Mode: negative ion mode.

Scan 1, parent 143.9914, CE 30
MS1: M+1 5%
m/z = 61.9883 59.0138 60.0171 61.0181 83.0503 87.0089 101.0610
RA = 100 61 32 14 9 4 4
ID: Likely salt cluster ion: C2H3NO5Na-. RT 10.8 min.

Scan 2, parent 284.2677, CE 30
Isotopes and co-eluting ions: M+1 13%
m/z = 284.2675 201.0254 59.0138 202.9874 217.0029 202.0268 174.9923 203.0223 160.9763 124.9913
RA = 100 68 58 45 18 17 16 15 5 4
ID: The ion is C18H35O2-. What was isolated is the M+1 isotope of that ion. RT 10.8 min.

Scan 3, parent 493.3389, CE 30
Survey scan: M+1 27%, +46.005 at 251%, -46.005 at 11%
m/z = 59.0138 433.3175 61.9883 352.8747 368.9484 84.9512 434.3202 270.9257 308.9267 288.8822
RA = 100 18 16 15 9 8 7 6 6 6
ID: Neutral losses: C2H4O2 to 433.3175. Small ions: 59.0138 C2H3O2-. Tentative formulas, best first: C25H49O9- (29% of fragment height). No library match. RT 10.8 min.

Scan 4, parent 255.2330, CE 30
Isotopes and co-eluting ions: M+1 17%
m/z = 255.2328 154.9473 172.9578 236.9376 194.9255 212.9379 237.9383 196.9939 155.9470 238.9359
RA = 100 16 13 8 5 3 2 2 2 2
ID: The ion is C16H31O2-. RT 10.8 min.

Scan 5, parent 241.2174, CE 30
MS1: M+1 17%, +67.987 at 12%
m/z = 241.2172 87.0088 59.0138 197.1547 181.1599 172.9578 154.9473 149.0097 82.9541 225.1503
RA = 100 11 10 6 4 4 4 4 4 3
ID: The ion is C15H29O2-. RT 10.8 min.

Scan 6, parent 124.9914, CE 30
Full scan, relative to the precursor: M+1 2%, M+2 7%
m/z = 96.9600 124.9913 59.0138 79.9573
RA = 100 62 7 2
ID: [M-H]- of C2H6O4S, probably Ethyl sulfate, CCOS(=O)(=O)O. Class: Organic sulfuric acids and derivatives. RT 10.8 min.
Chance of each structure for C2H6O4S [M-H]-: Ethyl sulfate, CCOS(=O)(=O)O 0.88 | none of these 0.12
Annotated peaks: 124.9913 = precursor | 96.9600 = HO4S- hydrogen sulfate | 59.0138 = C2H3O2- loss of H2O2S

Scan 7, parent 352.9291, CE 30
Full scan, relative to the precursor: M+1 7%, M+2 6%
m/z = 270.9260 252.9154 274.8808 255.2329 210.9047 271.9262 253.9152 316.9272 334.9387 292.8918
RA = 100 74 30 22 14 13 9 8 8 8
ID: Reads as inorganic or metal-containing ion. RT 10.8 min.

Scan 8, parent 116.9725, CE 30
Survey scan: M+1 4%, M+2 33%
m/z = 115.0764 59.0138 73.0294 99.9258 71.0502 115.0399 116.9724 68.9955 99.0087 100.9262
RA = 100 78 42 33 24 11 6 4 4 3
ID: No confident formula. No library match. RT 10.8 min.

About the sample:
Acquired on: Thermo Q Exactive Orbitrap
Sample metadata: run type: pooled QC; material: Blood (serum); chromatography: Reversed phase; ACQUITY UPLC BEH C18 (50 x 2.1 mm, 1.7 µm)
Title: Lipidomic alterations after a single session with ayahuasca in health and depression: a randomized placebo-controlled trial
